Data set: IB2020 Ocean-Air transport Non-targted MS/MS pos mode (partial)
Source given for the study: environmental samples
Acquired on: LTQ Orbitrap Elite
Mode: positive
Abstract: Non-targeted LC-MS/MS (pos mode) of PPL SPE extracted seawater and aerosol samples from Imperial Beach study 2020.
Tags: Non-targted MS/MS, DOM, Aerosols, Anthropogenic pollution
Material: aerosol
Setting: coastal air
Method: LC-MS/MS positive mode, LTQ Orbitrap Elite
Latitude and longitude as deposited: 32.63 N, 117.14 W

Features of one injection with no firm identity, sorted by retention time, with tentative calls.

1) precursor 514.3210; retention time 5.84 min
215.127 (1.000) C11H19O4+
259.153 (0.180) C13H23O5+
303.179 (0.142)
133.086 (0.062) C6H13O3+
89.059 (0.057) C4H9O2+
347.205 (0.054)
Assignment: Ion C23H48NO11+, likely [M+NH4]+ of C23H44O11; structure open.
Ranked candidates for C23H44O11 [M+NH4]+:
O=C(O)CCCCCCCC(=O)OCCOCCOCCOCCOCCOCCOCCO (in silico), p=15%
O=C(CCCCCCCC(=O)OCCOCCOCCOCCO)OCCOCCOCCO (in silico), p=7%
not listed, p=78%

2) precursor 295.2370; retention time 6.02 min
295.238 (1.000) precursor
168.174 (0.724) C11H22N+
267.214 (0.306)
150.135 (0.303)
149.132 (0.173) C11H17+
168.146 (0.090)
185.172 (0.076)
227.175 (0.065) C12H23N2O2+
167.143 (0.064) C11H19O+
251.219 (0.047)
Assignment: Composition C17H31N2O2+; not identified further. This scan alone may not settle the call.

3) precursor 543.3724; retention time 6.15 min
83.049 (1.000) C5H7O+
127.075 (0.907) C7H11O2+
141.091 (0.382) C8H13O2+
129.090 (0.279) C7H13O2+
87.044 (0.262) C4H7O2+
159.101 (0.253) C8H15O3+
59.049 (0.241) C3H7O+
81.069 (0.225) C6H9+
101.059 (0.224) C5H9O2+
117.091 (0.203) C6H13O2+
Assignment: Best ion formula, uncertain: C26H55O11+.

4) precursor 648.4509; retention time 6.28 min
89.059 (1.000) C4H9O2+
133.085 (0.736) C6H13O3+
103.075 (0.521) C5H11O2+
147.101 (0.486) C7H15O3+
101.059 (0.183) C5H9O2+
59.050 (0.155) C3H7O+
191.127 (0.128) C9H19O4+
87.044 (0.125) C4H7O2+
177.111 (0.101) C8H17O4+
107.070 (0.089) C4H11O3+
Assignment: Ion C30H66NO13+, likely [M+NH4]+ of C30H62O13; structure open.

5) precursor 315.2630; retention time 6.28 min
212.200 (1.000) C13H26NO+
297.151 (0.186)
269.190 (0.177)
297.113 (0.176)
297.181 (0.170)
269.151 (0.095)
187.110 (0.086)
255.173 (0.076)
254.210 (0.075) C15H28NO2+
269.115 (0.071)
Assignment: Best ion formula, uncertain: C17H35N2O3+. This scan alone may not settle the call.
Ranked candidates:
carboxymethyl-[3-(decanoylamino)propyl]-dimethylazanium, CCCCCCCCCC(=O)NCCC[N+](C)(C)CC(=O)O as [M]+, p=6%
2-[3-(decanoylamino)propyl-dimethylazaniumyl]acetate, CCCCCCCCCC(=O)NCCC[N+](C)(C)CC(=O)[O-] as [M+H]+, p=4%
not listed, p=90%

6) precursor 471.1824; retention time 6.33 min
471.180 (1.000) precursor
281.098 (0.783) C12H18NaO6+
299.109 (0.536) C12H20NaO7+
367.135 (0.440) C16H24NaO8+
385.145 (0.379) C16H26NaO9+
195.062 (0.214) C8H12NaO4+
213.072 (0.196) C8H14NaO5+
397.180 (0.022)
210.148 (0.019)
211.151 (0.018)
Assignment: Likely CC(O)CC(=O)OC(C)CC(=O)OC(C)CC(=O)OC(C)CC(=O)OC(C)CC(=O)O (C20H32O11, [M+Na]+).
Ranked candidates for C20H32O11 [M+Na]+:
CC(O)CC(=O)OC(C)CC(=O)OC(C)CC(=O)OC(C)CC(=O)OC(C)CC(=O)O, p=78%
not listed, p=22%

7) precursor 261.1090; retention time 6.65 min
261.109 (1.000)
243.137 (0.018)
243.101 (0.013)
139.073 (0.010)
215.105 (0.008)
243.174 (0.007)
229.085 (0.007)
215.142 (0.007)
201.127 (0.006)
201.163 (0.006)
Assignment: Best ion formula, uncertain: C13H18NaO4+. This scan alone may not settle the call.

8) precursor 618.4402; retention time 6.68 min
103.075 (1.000) C5H11O2+
89.059 (0.912) C4H9O2+
147.101 (0.611) C7H15O3+
133.086 (0.479) C6H13O3+
59.049 (0.463) C3H7O+
101.059 (0.257) C5H9O2+
117.091 (0.220) C6H13O2+
161.117 (0.181) C8H17O3+
87.044 (0.126) C4H7O2+
205.144 (0.113)
Assignment: Ion C29H64NO12+, likely [M+NH4]+ of C29H60O12; structure open.
Ranked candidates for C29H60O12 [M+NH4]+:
CCCCCCOCCOCCOCCOCCOCCOCCOCCOCCOCCOCCOCCOC, p=44%
not listed, p=56%

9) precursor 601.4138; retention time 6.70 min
83.049 (1.000) C5H7O+
127.075 (0.939) C7H11O2+
141.090 (0.386) C8H13O2+
59.049 (0.280) C3H7O+
129.090 (0.276) C7H13O2+
87.044 (0.275) C4H7O2+
101.059 (0.249) C5H9O2+
159.101 (0.247) C8H15O3+
81.069 (0.237) C6H9+
117.091 (0.220) C6H13O2+
Assignment: Best ion formula, uncertain: C29H61O12+.

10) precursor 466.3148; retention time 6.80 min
355.262 (1.000) C24H35O2+
448.268 (0.800)
373.272 (0.118) C24H37O3+
337.252 (0.065) C24H33O+
234.147 (0.063)
292.186 (0.043)
310.068 (0.040)
102.054 (0.040) C4H8NO2+
392.134 (0.038)
167.885 (0.038)
Assignment: Best ion formula, uncertain: C26H44NO6+. This scan alone may not settle the call.

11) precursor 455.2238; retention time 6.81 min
455.224 (1.000) precursor
267.120 (0.260) C12H20NaO5+
211.094 (0.249) C9H16NaO4+
245.138 (0.061) C12H21O5+
189.112 (0.021) C9H17O4+
268.123 (0.018)
212.097 (0.013)
125.096 (0.006)
171.101 (0.006)
Assignment: Best ion formula, uncertain: C21H36NaO9+.

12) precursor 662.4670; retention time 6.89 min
117.091 (1.000) C6H13O2+
59.050 (0.635) C3H7O+
133.085 (0.517) C6H13O3+
89.059 (0.401) C4H9O2+
175.132 (0.276) C9H19O3+
59.047 (0.179)
185.117 (0.163) C10H17O3+
115.075 (0.103) C6H11O2+
177.112 (0.103) C8H17O4+
233.175 (0.098) C12H25O4+
Assignment: Ion C31H68NO13+, likely [M+NH4]+ of C31H64O13; structure open. This scan alone may not settle the call.

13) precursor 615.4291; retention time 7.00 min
115.075 (1.000) C6H11O2+
133.085 (0.874) C6H13O3+
117.090 (0.692) C6H13O2+
75.043 (0.639) C3H7O2+
173.116 (0.541) C9H17O3+
59.050 (0.438) C3H7O+
113.059 (0.299) C6H9O2+
99.080 (0.281) C6H11O+
191.127 (0.248) C9H19O4+
57.034 (0.246) C3H5O+
Assignment: [M+H]+ of C30H62O12; a weak lead is CC(O)COC(C)COC(C)COC(COCC(C)OCC(C)OC(C)CO)COCC(C)OCC(C)OC(C)CO or something close to it.
Ranked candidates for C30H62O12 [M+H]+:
CC(O)COC(C)COC(C)COCC(COCC(C)OCC(C)OCC(C)O)OCC(C)OCC(C)OCC(C)O, p=7%
CC(CO)OCC(C)OCC(C)OCC(C)OCC(C)OCC(C)OCC(C)OCC(C)OCC(C)OCC(O)CO (in silico), p=5%
COCCOCC(O)COC(C)COC(C)COC(C)COC(C)COC(C)COC(C)COC(C)COC(C)CO, p=4%
CC(O)COC(C)COC(C)COC(COCC(C)OCC(C)OC(C)CO)COCC(C)OCC(C)OC(C)CO, p=3%
not listed, p=81%

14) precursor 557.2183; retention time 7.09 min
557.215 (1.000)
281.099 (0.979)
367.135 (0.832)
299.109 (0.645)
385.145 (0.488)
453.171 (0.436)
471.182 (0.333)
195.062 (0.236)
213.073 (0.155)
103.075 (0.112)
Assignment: Candidate ion formulas, none certain: C24H38NaO13+, score 0.44. Low-mass fragments fit 103.075 C5H11O2+.

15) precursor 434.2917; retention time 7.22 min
126.021 (1.000) C2H8NO3S+
416.281 (0.162) C22H42NO4S+
123.116 (0.147) C9H15+
291.267 (0.108) C20H35O+
109.100 (0.101) C8H13+
95.085 (0.095) C7H11+
278.143 (0.092)
273.257 (0.089) C20H33+
83.085 (0.081) C6H11+
290.141 (0.075) C13H24NO4S+
Assignment: A weak lead: FA 20:1;O amide of taurine, C22H43NO5S, [M+H]+.
